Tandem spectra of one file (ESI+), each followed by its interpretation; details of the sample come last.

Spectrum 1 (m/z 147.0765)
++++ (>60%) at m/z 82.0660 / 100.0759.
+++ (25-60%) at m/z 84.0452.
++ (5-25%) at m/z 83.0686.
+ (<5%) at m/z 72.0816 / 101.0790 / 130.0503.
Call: Ion formula C5H11N2O3+; adduct and structure open. RT = 0.2 min

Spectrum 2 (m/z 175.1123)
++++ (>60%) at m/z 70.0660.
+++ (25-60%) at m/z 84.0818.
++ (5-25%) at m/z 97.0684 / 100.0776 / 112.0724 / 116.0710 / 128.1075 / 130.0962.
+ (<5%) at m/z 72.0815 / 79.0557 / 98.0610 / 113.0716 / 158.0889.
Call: No confident match or formula. RT = 0.3 min

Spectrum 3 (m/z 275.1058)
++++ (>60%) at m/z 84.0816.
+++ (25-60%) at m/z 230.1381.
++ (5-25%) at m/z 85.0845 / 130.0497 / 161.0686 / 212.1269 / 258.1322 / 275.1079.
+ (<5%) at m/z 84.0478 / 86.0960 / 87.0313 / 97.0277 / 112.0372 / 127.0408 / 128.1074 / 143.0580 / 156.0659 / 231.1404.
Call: Tentative formulas, best first: C11H19N2O4S+ (score 0.16, explains 63%). Small ions: 130.0497 C5H8NO3+, 84.0816 C5H10N+. RT = 0.4 min

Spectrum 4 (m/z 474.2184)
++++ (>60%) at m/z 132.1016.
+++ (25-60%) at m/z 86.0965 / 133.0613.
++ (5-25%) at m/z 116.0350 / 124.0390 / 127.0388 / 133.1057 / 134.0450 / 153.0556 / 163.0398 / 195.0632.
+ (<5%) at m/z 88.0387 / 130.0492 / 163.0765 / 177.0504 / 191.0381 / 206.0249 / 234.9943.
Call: Small ions: 153.0556 C8H9O3+, 116.0350 C4H6NO3+, 86.0965 C5H12N+. RT = 0.4 min

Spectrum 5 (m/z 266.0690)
++++ (>60%) at m/z 102.0552 [C4H8NO2+ (C5H8O4S lost)] / 160.0424 [C6H10NO2S+ (C3H6O4 lost)] / 220.0630 [C8H14NO4S+ (CH2O2 lost)].
+++ (25-60%) at m/z 136.0621 / 162.0764 [C6H12NO4+ (C3H4O2S lost)] / 206.0480 [C7H12NO4S+ (C2H4O2 lost)].
++ (5-25%) at m/z 86.9914 / 105.0017 [C3H5O2S+ (C6H11NO4 lost)] / 128.0705 [C6H10NO2+ (C3H6O4S lost)] / 146.0818 [C6H12NO3+ (C3H4O3S lost)] / 170.0240 / 174.0751 [C7H12NO4+ (C2H4O2S lost)] / 200.1284 / 221.0659.
+ (<5%) at m/z 58.9983 / 161.0470 / 188.0352 / 266.0690 [C9H16NO6S+ precursor].
Call: Tentatively O=C(O)CCCC(NC(CS)C(=O)O)C(=O)O (C9H15NO6S, [M+H]+). Class: Carboxylic acids and derivatives. RT = 0.4 min.
Structure candidates for C9H15NO6S [M+H]+, most likely first: O=C(O)CCCC(NC(CS)C(=O)O)C(=O)O 51%; 2-[bis(2-carboxyethyl)amino]-3-sulfanylpropanoic acid, O=C(O)CCN(CCC(=O)O)C(CS)C(=O)O 16%; CC(=O)OC(C)C(NC(CS)C(=O)O)C(=O)O (in silico) 3%; other 30%

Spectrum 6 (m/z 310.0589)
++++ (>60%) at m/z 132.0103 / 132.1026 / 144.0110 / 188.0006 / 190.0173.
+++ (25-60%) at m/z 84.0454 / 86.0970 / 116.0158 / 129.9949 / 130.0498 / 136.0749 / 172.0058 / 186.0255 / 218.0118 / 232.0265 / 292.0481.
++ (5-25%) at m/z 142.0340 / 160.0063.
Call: Neutral losses: H2O to 292.0481, C6H12O6 to 129.9949. Small ions: 132.1026 C6H14NO2+, 130.0498 C5H8NO3+, 86.0970 C5H12N+, 84.0454 C4H6NO+. RT = 0.4 min

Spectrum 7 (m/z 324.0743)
++++ (>60%) at m/z 120.0808 [C8H10N+] / 132.0804 [C9H10N+ (C2H8O8S lost)] / 264.1229.
+++ (25-60%) at m/z 132.0114 [C4H6NO2S+ (C7H12O6 lost)] / 144.0108 [C5H6NO2S+ (C6H12O6 lost)] / 158.0272 [C6H8NO2S+ (C5H10O6 lost)] / 166.0861 [C9H12NO2+ (C2H6O6S lost)] / 172.0059 [C6H6NO3S+ (C5H12O5 lost)] / 188.0005 [C6H6NO4S+ (C5H12O4 lost)] / 204.0303 [C10H6NO4+ (CH12O4S lost)] / 232.0257 / 292.1165 / 310.1292.
++ (5-25%) at m/z 144.0800 [C10H10N+ (CH8O8S lost)] / 176.0009 [C5H6NO4S+ (C6H12O4 lost)] / 186.0206 / 246.1114 / 306.0637 [C11H16NO7S+ (H2O lost)].
Call: Ion C11H18NO8S+, likely [M+H]+ of C11H17NO8S; structure open. A better scan would help confirm this. RT = 0.5 min

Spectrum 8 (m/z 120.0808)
++++ (>60%) at m/z 103.0545 [C8H7+ (NH3 lost)] / 105.0450.
+++ (25-60%) at m/z 91.0551 [C7H7+ (CH3N lost)] / 95.0498.
++ (5-25%) at m/z 77.0399 / 92.0584 / 102.0477 / 104.0564 / 118.0650 / 120.0805 [C8H10N+ precursor].
+ (<5%) at m/z 65.0407 / 93.0703 / 96.0524 / 106.0491 / 117.0578.
Call: Best ion formula, uncertain: C8H10N+. May be an in-source fragment. RT = 0.5 min

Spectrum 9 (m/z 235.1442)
++++ (>60%) at m/z 147.0438 [C9H7O2+ (C4H12N2 lost)].
+++ (25-60%) at m/z 119.0487 [C8H7O+ (C5H12N2O lost)].
++ (5-25%) at m/z 91.0552 [C7H7+ (C6H12N2O2 lost)] / 120.0811 [C8H10N+ (C5H9NO2 lost)] / 148.0491 / 188.9262 / 211.9438.
+ (<5%) at m/z 72.0665 / 176.9802.
Call: Tentatively Coumaroyl putrescin, NCCCCNC(=O)C=Cc1ccc(O)cc1 (C13H18N2O2, [M+H]+). Class: Cinnamic acids and derivatives. RT = 0.7 min.
Structure candidates for C13H18N2O2 [M+H]+, most likely first: Coumaroyl putrescin, NCCCCNC(=O)C=Cc1ccc(O)cc1 57%; other 43%

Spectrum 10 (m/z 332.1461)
++++ (>60%) at m/z 149.0600 [C9H9O2+ (C9H13NO3 lost)].
++ (5-25%) at m/z 105.0344 [C7H5O+] / 150.0641 / 167.0688 / 181.0877 / 211.0944.
+ (<5%) at m/z 137.0601 [C8H9O2+ (C10H13NO3 lost)].
Call: [M+NH4]+ of C18H18O5; probably Diethylene glycol dibenzoate, O=C(OCCOCCOC(=O)c1ccccc1)c1ccccc1 or a near isomer. Class: Benzene and substituted derivatives. RT = 0.8 min.
Structure candidates for C18H18O5 [M+NH4]+, most likely first: Diethylene glycol dibenzoate, O=C(OCCOCCOC(=O)c1ccccc1)c1ccccc1 48%; other 52%

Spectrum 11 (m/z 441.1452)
++++ (>60%) at m/z 204.0426 / 441.1466 [C18H25N4O7S+ precursor].
+++ (25-60%) at m/z 124.0870 [C6H10N3+ from *Nc1nc(C)cc(C)n1] / 254.1005.
++ (5-25%) at m/z 92.0468 / 93.0551 [C3H9O3+] / 108.0453 [C6H6NO+] / 121.0502 / 122.0690 / 145.0504 / 156.0115 [C6H6NO2S+] / 186.0343 / 206.0400 / 255.1075 / 270.0974 [C12H16NO6+ (C6H9N3OS lost)] / 279.0905 / 318.0638 [C12H16NO7S+ from *S(=O)(=O)c1ccc(NC2OC(CO)C(O)C(O)C2O)cc1] / 321.1026.
Call: [M+H]+ of C18H24N4O7S, probably Cc1cc(C)nc(NS(=O)(=O)c2ccc(NC3OC(CO)C(O)C(O)C3O)cc2)n1. RT = 1.1 min.
Structure candidates for C18H24N4O7S [M+H]+, most likely first: Cc1cc(C)nc(NS(=O)(=O)c2ccc(NC3OC(CO)C(O)C(O)C3O)cc2)n1 74%; other 26%

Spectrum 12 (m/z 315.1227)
++++ (>60%) at m/z 149.0593 [C9H9O2+ (C9H10O3 lost)].
+++ (25-60%) at m/z 105.0334 [C7H5O+].
++ (5-25%) at m/z 150.0655.
+ (<5%) at m/z 149.0279.
Call: [M+H]+ of C18H18O5; probably Diethylene glycol dibenzoate, O=C(OCCOCCOC(=O)c1ccccc1)c1ccccc1 or a near isomer. RT = 2.4 min.
Structure candidates for C18H18O5 [M+H]+, most likely first: Diethylene glycol dibenzoate, O=C(OCCOCCOC(=O)c1ccccc1)c1ccccc1 42%; other 58%

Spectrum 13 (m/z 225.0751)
++++ (>60%) at m/z 119.0490 [C8H7O+ (C3H6O4 lost)] / 147.0443 [C9H7O2+ (C2H6O3 lost)].
+++ (25-60%) at m/z 91.0550 [C7H7+ (C4H6O5 lost)] / 149.0236 [C8H5O3+ (C3H8O2 lost)] / 175.0378 / 192.0403.
++ (5-25%) at m/z 118.0412 [C8H6O+•] / 120.0521 / 132.0205 / 133.0272 / 135.0414 / 136.0504 / 148.0494 / 157.0392 / 164.0473 [C9H8O3+•] / 177.0189 [C9H5O4+ (C2H8O lost)] / 179.0708 [C10H11O3+ (CH2O2 lost)] / 207.0647 [C11H11O4+ (H2O lost)].
Call: Tentatively Sinapic acid, COc1cc(C=CC(=O)O)cc(OC)c1O (C11H12O5, [M+H]+). RT = 3.1 min.
Structure candidates for C11H12O5 [M+H]+, most likely first: Sinapic acid, COc1cc(C=CC(=O)O)cc(OC)c1O 56%; 3-(3-hydroxy-4,5-dimethoxyphenyl)prop-2-enoic acid, COc1cc(C=CC(=O)O)cc(O)c1OC 8%; other 36%

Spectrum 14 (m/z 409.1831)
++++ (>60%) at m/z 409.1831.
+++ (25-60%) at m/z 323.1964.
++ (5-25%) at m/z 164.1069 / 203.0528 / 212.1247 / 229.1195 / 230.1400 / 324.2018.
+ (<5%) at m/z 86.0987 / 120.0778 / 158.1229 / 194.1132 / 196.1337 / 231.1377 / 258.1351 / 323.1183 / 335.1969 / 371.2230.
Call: Ion C19H30NaO8+, likely [M+Na]+ of C19H30O8; structure open. RT = 3.2 min

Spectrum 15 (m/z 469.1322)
++++ (>60%) at m/z 469.1334 [C19H26NaO12+ precursor].
+++ (25-60%) at m/z 317.0842 [C11H18NaO9+ (C8H8O3 lost)].
++ (5-25%) at m/z 211.1445.
+ (<5%) at m/z 147.0729 / 175.0365 [C8H8NaO3+] / 183.1488 / 304.0554 / 318.0856 / 319.0887 / 337.0913 / 357.2140.
Call: [M+Na]+ of C19H26O12; probably Gaultherin, COC(=O)c1ccccc1OC1OC(COC2OCC(O)C(O)C2O)C(O)C(O)C1O or a near isomer. RT = 3.4 min

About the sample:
Source given for the study: food metagenome
Instrument: maXis
Preparation in this study: Standard ethanol extraction; C18 reversed-phase UHPLC; Bruker maXis Impact Q-TOF, positive polarity LC-MS/MS.
This injection: extract: ethanol; material: small red bell pepper with peel; method: C18 RP-UHPLC, positive mode LC-MS/MS, Bruker maXis Impact
Title: GFOP - Food - Plate2 fruit vegetable
